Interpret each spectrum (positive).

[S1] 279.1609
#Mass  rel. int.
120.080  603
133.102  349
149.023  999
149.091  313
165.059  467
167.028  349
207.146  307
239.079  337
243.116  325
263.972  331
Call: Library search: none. No confident formula. Precursor loses C6H10O4 to 133.102. Small ions: 133.102 C10H13+. Retention 2.5 min.

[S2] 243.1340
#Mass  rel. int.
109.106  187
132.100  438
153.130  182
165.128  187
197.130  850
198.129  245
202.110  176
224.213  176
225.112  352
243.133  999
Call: The ion is C11H19N2O4+. A better scan would help confirm this. Some main peaks are unassigned, so the spectrum may be mixed. Retention 2.4 min.

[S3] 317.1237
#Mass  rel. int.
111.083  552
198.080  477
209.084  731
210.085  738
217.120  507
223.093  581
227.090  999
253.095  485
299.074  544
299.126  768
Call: Tentative composition C14H21O8+. A better scan would help confirm this. Some main peaks are unassigned, so the spectrum may be mixed. Retention 2.4 min.

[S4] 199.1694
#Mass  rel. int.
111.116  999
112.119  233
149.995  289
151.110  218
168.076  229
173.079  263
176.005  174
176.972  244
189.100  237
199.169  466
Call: Tentative composition C12H23O2+. Some main peaks are unassigned, so the spectrum may be mixed. Retention 2.6 min.

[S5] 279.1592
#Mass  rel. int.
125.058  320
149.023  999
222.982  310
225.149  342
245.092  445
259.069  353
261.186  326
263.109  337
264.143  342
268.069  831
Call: Tentative composition C16H23O4+. Some main peaks are unassigned, so the spectrum may be mixed. Retention 2.4 min.

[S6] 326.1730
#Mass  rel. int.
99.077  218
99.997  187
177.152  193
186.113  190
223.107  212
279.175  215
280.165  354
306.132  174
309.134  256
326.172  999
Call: Tentative composition C15H24N3O5+. A better scan would help confirm this. Retention 2.3 min.

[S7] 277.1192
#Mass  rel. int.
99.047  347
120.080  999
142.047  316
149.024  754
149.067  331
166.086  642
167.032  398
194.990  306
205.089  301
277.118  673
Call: Tentative composition C14H17N2O4+. Some main peaks are unassigned, so the spectrum may be mixed. Retention 2.7 min.

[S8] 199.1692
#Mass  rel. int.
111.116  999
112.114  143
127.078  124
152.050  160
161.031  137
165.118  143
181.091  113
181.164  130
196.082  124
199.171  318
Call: Tentative composition C12H23O2+. Retention 2.3 min.

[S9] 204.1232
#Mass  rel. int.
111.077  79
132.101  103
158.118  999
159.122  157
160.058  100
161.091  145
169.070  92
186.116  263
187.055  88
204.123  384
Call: The ion is C9H18NO4+. A better scan would help confirm this. (p = 0.98). Retention 2.7 min.
Peak assignments: 132.101 C6H14NO2+ loss of C3H4O2 | 158.118 C8H16NO2+ loss of CH2O2 | 204.123 C9H18NO4+ (precursor)

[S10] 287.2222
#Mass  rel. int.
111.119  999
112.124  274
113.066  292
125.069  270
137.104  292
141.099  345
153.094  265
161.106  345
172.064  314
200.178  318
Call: Tentative composition C16H31O4+. Some main peaks are unassigned, so the spectrum may be mixed. Retention 2.7 min.

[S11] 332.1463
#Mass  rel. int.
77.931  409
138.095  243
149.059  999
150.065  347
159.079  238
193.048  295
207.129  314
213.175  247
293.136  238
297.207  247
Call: Tentative composition C18H22NO5+. A better scan would help confirm this. Some main peaks are unassigned, so the spectrum may be mixed. Retention 2.4 min.

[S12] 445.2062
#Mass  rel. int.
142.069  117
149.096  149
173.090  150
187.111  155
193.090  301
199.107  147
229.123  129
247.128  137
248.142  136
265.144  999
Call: Likely formula C21H32O10 ([M+H]+, ion C21H33O10+). Retention 2.6 min.

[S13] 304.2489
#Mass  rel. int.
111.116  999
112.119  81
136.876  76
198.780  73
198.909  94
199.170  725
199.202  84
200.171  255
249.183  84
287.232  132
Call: Tentative composition C16H34NO4+. (p = 0.66). Retention 2.6 min.
Peak assignments: 111.116 C8H15+ loss of C8H19NO4 | 199.170 C12H23O2+ loss of C4H11NO2

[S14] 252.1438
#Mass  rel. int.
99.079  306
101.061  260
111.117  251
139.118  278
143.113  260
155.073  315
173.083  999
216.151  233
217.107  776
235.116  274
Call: Tentative composition C10H22NO6+. This ion alone may not settle the call. Retention 2.4 min.

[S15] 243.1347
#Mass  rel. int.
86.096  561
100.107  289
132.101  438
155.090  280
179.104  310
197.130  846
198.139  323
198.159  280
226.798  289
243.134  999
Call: Tentative composition C11H19N2O4+. Retention 2.4 min.

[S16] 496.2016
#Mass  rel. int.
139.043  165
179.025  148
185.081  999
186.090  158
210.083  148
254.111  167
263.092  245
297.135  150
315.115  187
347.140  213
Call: The ion is C20H34NO13+. A better scan would help confirm this. (p = 0.91). Retention 2.3 min.
Peak assignments: 185.081 C9H13O4+ | 186.090 C12H12NO+ | 263.092 C14H15O5+

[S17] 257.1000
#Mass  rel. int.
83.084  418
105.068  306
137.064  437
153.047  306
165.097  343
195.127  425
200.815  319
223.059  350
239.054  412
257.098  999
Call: The ion is C10H18NaO6+. This ion alone may not settle the call. Some main peaks are unassigned, so the spectrum may be mixed. Retention 2.4 min.

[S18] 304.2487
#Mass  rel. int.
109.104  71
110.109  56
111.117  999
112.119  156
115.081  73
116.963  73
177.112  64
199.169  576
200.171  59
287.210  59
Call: Tentative composition C16H34NO4+. A better scan would help confirm this. (p = 0.69). Retention 2.6 min.
Peak assignments: 111.117 C8H15+ loss of C8H19NO4 | 199.169 C12H23O2+ loss of C4H11NO2
Possible structures for C16H30O4 [M+NH4]+ (probability): 2,2,4-Trimethyl-1,3-pentadienol diisobutyrate, CC(C)C(=O)OCC(C)(C)C(OC(=O)C(C)C)C(C)C 0.28 | something else 0.72

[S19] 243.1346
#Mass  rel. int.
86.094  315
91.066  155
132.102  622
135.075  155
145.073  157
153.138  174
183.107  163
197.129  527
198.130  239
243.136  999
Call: Tentative composition C11H19N2O4+. Retention 2.5 min.

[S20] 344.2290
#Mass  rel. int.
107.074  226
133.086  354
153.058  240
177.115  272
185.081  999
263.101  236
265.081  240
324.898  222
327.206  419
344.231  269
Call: The ion is C14H34NO8+. A better scan would help confirm this. Retention 2.3 min.

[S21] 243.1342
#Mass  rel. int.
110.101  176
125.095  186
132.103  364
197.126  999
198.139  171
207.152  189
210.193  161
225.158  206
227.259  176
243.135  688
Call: The ion is C11H19N2O4+. A better scan would help confirm this. Retention 2.4 min.

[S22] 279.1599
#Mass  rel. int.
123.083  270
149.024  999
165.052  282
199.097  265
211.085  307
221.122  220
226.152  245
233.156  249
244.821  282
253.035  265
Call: Likely formula C16H22O4 ([M+H]+, ion C16H23O4+). Some main peaks are unassigned, so the spectrum may be mixed. Retention 2.4 min.

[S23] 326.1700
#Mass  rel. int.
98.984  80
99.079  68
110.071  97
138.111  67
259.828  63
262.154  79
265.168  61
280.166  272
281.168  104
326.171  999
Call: Tentative composition C15H24N3O5+. A better scan would help confirm this. Retention 2.3 min.

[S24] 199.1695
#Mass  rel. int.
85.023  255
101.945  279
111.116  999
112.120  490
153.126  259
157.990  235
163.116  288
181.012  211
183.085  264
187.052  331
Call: Tentative composition C12H23O2+. Some main peaks are unassigned, so the spectrum may be mixed. Retention 2.7 min.

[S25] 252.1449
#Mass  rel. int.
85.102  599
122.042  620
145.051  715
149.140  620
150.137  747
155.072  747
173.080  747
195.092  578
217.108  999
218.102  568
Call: The ion is C10H22NO6+. A better scan would help confirm this. Retention 2.4 min.

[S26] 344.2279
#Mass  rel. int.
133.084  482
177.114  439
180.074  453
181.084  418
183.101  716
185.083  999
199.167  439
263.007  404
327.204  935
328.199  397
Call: The ion is C14H34NO8+. A better scan would help confirm this. Retention 2.3 min.

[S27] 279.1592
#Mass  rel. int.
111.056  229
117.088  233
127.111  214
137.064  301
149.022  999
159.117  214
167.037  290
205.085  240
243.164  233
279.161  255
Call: Likely formula C16H22O4 ([M+H]+, ion C16H23O4+). Some main peaks are unassigned, so the spectrum may be mixed. Retention 2.4 min.

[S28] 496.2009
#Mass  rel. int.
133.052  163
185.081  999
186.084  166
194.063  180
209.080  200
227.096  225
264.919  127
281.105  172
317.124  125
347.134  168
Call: Tentatively Kelampayoside A, COc1cc(OC2OC(COC3OCC(O)(CO)C3O)C(O)C(O)C2O)cc(OC)c1OC or a related isomer (C20H30O13, [M+NH4]+). (p = 0.57). Retention 2.3 min.
Peak assignments: 185.081 C9H13O4+ | 209.080 C11H13O4+ | 317.124 C14H21O8+ loss of C6H13NO5 | 347.134 C15H23O9+ loss of C5H11NO4
Possible structures for C20H30O13 [M+NH4]+ (probability): COc1cc(OC2OC(COC3OCC(O)C(O)C3O)C(O)C(O)C2O)cc(OC)c1OC 0.07 | Kelampayoside A, COc1cc(OC2OC(COC3OCC(O)(CO)C3O)C(O)C(O)C2O)cc(OC)c1OC 0.05 | COc1cc(OC2OC(COC3OC(CO)C(O)C3O)C(O)C(O)C2O)cc(OC)c1OC 0.04 | something else 0.84

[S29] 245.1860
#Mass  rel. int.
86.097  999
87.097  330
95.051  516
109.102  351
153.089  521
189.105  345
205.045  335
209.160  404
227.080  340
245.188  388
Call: The ion is C12H25N2O3+. A better scan would help confirm this. Some main peaks are unassigned, so the spectrum may be mixed. Retention 2.3 min.

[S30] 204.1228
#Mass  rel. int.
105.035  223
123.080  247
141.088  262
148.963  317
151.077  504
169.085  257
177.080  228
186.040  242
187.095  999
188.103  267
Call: The ion is C9H18NO4+. A better scan would help confirm this. Retention 2.5 min.

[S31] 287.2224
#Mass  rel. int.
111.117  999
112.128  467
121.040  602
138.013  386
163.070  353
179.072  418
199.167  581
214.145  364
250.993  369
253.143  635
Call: Tentative composition C16H31O4+. Some main peaks are unassigned, so the spectrum may be mixed. Retention 2.6 min.

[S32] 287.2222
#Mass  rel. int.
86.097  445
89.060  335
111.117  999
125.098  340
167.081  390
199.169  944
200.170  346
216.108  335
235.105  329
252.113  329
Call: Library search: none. No confident formula. Small ions: 111.117 C8H15+, 89.060 C4H9O2+, 86.097 C5H12N+. Possible markers: 89.060 (polyethylene glycol unit), 86.097 (leucine or isoleucine immonium). Retention 2.5 min.

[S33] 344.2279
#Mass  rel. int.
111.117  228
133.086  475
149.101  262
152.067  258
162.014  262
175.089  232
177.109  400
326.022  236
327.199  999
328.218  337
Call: Tentative composition C14H34NO8+. Some main peaks are unassigned, so the spectrum may be mixed. Retention 2.4 min.

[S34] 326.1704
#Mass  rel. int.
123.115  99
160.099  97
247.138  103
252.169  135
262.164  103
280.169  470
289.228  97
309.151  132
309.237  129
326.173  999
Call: Tentative composition C15H24N3O5+. A better scan would help confirm this. Retention 2.2 min.

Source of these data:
Source: Homo sapiens
MS platform: maXis
Material: skin swab, Foot
Clinical group: healthy
Method: C18 positive ESI, maXis Q-TOF
Treatment: no beauty products
Time: week 3.5
Title: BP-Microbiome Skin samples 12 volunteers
